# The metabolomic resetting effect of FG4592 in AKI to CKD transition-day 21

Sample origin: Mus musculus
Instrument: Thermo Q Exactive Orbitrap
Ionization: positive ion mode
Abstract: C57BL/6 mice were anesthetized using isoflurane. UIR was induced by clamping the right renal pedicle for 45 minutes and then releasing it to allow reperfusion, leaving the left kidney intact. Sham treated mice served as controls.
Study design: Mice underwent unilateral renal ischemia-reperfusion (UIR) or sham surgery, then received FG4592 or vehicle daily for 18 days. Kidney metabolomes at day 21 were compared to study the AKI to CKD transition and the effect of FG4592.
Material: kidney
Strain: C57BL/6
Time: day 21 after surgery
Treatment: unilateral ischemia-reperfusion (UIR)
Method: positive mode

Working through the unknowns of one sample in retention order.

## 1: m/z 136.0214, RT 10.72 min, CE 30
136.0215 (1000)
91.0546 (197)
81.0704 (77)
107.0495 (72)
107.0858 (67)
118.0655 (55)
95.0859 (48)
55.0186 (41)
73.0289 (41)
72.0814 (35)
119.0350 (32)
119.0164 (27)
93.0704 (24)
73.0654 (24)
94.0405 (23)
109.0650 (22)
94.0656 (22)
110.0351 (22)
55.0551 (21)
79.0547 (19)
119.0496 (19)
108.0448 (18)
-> Best ion formula, uncertain: C7H6NS+. The call may need more than this one scan. The spectrum may be mixed.

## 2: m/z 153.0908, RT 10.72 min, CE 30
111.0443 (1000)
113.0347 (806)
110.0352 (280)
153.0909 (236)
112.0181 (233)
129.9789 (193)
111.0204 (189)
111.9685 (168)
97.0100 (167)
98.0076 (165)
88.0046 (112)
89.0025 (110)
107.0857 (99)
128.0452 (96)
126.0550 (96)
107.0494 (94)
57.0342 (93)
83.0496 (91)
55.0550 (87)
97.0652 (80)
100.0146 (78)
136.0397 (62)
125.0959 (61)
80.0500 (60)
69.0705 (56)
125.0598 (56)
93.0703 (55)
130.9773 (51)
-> Neutral losses: C3H6 to 111.0443. C9H13O2+; most likely C9H12O2 as [M+H]+. No structure assigned. The spectrum may be mixed.

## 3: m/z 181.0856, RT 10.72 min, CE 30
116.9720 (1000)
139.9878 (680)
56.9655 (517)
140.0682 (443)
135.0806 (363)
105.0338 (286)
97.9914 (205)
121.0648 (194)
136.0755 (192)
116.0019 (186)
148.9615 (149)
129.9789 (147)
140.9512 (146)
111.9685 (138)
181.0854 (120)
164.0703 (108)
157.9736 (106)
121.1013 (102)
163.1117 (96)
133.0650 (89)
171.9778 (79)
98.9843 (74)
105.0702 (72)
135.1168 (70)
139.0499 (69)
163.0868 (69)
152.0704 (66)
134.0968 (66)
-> Neutral losses: CH2O2 to 135.0806. The ion is C10H13O3+. This scan alone may not settle the call. Some main peaks are unassigned, so the spectrum may be mixed. The spectrum may be mixed.

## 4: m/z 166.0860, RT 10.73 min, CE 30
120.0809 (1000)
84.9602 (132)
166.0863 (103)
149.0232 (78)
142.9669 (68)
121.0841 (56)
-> Neutral losses: CH2O2 to 120.0809. [M+H]+ of C9H11NO2, probably Phenylalanine, NC(Cc1ccccc1)C(=O)O. This scan alone may not settle the call. Confidence 0.80.
Structure candidates for C9H11NO2 [M+H]+, most likely first: Phenylalanine, NC(Cc1ccccc1)C(=O)O, p=80%; something else, p=20%

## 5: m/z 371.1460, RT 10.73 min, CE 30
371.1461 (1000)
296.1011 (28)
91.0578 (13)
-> The ion is C19H24NaO6+. Another ion of the same compound would help confirm this.

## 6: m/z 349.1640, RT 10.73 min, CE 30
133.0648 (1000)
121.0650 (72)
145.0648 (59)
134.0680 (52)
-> [M+H]+ of C19H24O6; probably Bisphenol F Bis(2,3-dihydroxypropyl) Ether, OCC(O)COc1ccc(Cc2ccc(OCC(O)CO)cc2)cc1 or a near isomer. Confidence 0.78.
Structure candidates for C19H24O6 [M+H]+, most likely first: Bisphenol F Bis(2,3-dihydroxypropyl) Ether, OCC(O)COc1ccc(Cc2ccc(OCC(O)CO)cc2)cc1, p=47%; OC(COCOCC(O)COc1ccccc1)COc1ccccc1, p=18%; OCC(O)COc1ccccc1Cc1ccccc1OCC(O)CO, p=3%; something else, p=32%

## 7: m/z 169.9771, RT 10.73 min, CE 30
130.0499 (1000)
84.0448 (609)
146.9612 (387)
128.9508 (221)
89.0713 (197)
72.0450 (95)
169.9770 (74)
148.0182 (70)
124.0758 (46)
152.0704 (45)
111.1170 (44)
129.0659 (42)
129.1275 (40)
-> Reads as iron adduct ion (FeC4H6N2O2+). Confidence 0.97.

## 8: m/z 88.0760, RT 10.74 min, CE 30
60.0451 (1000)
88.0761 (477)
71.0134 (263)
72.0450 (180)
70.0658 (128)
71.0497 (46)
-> Neutral losses: H2O to 70.0658, C2H4 to 60.0451. C4H10NO+; most likely C4H9NO as [M+H]+. No structure assigned. Confidence 0.77.
Structure candidates for C4H9NO [M+H]+, most likely first: N-ethylacetamide, CCNC(C)=O, p=37%; Butyramide, CCCC(N)=O, p=8%; something else, p=55%

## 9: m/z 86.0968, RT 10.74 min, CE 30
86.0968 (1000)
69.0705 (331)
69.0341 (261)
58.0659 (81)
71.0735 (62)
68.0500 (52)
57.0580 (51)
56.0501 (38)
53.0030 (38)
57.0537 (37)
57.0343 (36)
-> Neutral losses: NH3 to 69.0705, C2H4 to 58.0659. Low-mass fragments fit 69.0705 C5H9+, 56.0501 C3H6N+. No confident formula. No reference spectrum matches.

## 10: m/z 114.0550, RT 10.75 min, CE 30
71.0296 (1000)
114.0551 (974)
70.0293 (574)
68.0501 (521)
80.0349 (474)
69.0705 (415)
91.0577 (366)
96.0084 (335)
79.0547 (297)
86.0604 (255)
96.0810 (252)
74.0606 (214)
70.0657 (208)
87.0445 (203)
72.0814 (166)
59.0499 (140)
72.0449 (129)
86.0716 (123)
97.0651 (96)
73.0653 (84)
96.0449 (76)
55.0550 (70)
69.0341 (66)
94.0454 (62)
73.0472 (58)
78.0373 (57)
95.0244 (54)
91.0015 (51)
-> Neutral losses: CH2O2 to 68.0501. C5H8NO2+; most likely C5H7NO2 as [M+H]+. No structure assigned. The spectrum may be mixed.

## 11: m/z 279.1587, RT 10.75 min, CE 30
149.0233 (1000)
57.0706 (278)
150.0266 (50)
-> Tentatively Dibutyl phthalate, CCCCOC(=O)c1ccccc1C(=O)OCCCC or a related isomer (C16H22O4, [M+H]+). Likely class: Benzene and substituted derivatives. Confidence 0.55.
Structure candidates for C16H22O4 [M+H]+, most likely first: Dibutyl phthalate, CCCCOC(=O)c1ccccc1C(=O)OCCCC, p=55%; Diisobutyl phthalate, CC(C)COC(=O)c1ccccc1C(=O)OCC(C)C, p=11%; something else, p=34%

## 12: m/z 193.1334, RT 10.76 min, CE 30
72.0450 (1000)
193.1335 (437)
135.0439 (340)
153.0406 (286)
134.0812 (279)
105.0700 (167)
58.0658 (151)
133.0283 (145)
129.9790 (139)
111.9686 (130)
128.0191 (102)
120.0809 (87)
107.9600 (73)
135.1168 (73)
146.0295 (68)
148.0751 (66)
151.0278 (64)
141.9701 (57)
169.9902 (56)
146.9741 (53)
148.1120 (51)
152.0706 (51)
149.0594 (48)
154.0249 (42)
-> C11H17N2O+; most likely C11H16N2O as [M+H]+. No structure assigned. The spectrum may be mixed.

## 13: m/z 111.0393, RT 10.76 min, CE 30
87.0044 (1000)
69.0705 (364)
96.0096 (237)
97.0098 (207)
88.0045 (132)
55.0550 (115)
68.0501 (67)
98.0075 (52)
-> No confident formula. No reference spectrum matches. The spectrum may be mixed.

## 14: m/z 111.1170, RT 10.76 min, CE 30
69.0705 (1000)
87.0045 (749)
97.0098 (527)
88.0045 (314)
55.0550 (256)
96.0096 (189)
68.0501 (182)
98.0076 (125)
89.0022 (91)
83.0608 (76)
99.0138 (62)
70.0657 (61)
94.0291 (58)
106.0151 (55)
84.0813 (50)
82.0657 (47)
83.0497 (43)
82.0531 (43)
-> Neutral losses: C3H6 to 69.0705. Best ion formula, uncertain: C8H15+. Some main peaks are unassigned, so the spectrum may be mixed. The spectrum may be mixed.

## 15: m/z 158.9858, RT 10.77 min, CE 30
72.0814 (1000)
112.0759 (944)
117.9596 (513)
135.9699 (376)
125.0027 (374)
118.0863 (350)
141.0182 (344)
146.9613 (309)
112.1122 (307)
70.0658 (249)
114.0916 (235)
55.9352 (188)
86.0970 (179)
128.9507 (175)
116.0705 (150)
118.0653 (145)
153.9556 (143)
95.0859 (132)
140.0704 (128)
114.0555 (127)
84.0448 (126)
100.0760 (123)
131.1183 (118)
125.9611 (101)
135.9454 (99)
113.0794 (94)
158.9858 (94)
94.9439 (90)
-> No confident formula. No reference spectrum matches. The spectrum may be mixed.

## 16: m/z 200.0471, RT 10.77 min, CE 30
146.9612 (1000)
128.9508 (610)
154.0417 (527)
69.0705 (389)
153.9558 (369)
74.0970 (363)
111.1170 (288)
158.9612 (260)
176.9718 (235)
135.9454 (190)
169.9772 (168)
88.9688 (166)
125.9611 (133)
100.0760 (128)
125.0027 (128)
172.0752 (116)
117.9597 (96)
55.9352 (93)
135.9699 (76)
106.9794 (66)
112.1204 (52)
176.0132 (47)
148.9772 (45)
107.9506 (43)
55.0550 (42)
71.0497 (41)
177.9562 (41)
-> Neutral losses: CH2O2 to 154.0417. C9H11ClNO2+; most likely C9H10ClNO2 as [M+H]+. No structure assigned. Some main peaks are unassigned, so the spectrum may be mixed. The spectrum may be mixed.

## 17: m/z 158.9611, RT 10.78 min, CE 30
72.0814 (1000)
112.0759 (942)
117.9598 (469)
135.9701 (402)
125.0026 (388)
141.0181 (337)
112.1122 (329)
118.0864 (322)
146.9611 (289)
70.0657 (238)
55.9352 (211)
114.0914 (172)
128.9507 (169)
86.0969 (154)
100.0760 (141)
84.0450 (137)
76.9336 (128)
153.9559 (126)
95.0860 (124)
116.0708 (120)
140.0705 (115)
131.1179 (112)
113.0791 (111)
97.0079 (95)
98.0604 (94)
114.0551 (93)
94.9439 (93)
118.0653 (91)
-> Neutral losses: CH2O to 128.9507. No confident formula. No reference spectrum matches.

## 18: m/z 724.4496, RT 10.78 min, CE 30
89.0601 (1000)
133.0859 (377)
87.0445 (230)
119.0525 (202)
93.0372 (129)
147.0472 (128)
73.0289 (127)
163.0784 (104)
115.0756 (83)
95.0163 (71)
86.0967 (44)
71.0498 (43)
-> Low-mass fragments fit 133.0859 C6H13O3+, 89.0601 C4H9O2+, 87.0445 C4H7O2+. No confident formula. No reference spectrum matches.

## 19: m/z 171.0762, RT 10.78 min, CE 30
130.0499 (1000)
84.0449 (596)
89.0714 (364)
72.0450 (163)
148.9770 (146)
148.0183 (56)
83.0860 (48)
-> [M+H-H2O]+ of C7H12N2O4; best candidate, uncertain: Aceglutamide, CC(=O)NC(CCC(N)=O)C(=O)O. Confidence 0.55. The spectrum may be mixed.
Structure candidates for C7H12N2O4 [M+H-H2O]+, most likely first: Aceglutamide, CC(=O)NC(CCC(N)=O)C(=O)O, p=55%; something else, p=45%
